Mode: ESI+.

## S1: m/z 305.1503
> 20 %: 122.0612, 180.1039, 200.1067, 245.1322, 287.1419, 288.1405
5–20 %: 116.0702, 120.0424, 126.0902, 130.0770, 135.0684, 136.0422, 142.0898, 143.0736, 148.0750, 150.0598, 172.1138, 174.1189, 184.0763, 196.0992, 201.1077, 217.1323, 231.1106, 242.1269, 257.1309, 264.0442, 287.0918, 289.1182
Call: Best ion formula, uncertain: C16H21N2O4+. Eluted at 163 s.
